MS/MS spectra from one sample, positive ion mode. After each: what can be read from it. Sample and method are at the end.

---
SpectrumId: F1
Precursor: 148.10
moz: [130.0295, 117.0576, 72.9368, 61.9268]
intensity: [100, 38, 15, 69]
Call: Reads as inorganic or metal-containing ion. This scan alone may not settle the call. RT = 611 s

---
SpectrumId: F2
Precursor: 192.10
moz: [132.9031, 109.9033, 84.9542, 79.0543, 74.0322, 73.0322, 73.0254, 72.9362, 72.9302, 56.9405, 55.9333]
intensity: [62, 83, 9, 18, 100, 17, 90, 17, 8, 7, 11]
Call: Reads as inorganic or metal-containing ion. This scan alone may not settle the call. RT = 612 s

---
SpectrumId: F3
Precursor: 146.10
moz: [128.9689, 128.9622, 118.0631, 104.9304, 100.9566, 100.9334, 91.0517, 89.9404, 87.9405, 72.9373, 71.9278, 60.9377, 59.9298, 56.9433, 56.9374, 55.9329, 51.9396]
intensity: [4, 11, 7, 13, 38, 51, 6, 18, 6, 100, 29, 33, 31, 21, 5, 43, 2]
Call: Reads as inorganic or metal-containing ion. RT = 612 s

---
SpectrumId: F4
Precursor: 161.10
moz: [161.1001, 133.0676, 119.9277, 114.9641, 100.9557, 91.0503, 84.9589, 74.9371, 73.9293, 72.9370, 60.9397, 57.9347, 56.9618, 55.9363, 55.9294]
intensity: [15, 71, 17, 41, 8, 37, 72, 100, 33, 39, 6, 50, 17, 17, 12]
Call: Reads as inorganic or metal-containing ion. This scan alone may not settle the call. RT = 612 s

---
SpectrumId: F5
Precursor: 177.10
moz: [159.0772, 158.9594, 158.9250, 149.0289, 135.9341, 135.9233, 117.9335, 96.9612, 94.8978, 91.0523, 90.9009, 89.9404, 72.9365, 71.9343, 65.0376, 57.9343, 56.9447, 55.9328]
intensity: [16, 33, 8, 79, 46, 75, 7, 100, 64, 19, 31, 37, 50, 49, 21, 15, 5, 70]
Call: Reads as inorganic or metal-containing ion. This scan alone may not settle the call. RT = 612 s

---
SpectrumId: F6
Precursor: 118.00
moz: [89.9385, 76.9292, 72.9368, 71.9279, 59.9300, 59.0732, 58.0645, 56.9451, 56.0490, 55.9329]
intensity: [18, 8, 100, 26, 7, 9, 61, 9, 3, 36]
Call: Reads as inorganic or metal-containing ion. RT = 612 s

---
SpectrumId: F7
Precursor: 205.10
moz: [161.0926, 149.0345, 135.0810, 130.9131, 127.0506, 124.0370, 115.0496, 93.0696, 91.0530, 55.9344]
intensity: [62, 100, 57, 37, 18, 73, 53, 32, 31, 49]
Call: No confident match or formula. RT = 612 s

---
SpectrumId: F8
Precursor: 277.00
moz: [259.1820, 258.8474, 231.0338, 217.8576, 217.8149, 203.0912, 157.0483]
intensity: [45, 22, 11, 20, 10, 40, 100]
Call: Reads as inorganic or metal-containing ion. This scan alone may not settle the call. The spectrum may be mixed. RT = 612 s

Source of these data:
Organism: Mus musculus
Mass spectrometer: ABI Sciex 5600 TripleTOF
Material: serum
Treatment: PCB126
Genotype: wild type
Sample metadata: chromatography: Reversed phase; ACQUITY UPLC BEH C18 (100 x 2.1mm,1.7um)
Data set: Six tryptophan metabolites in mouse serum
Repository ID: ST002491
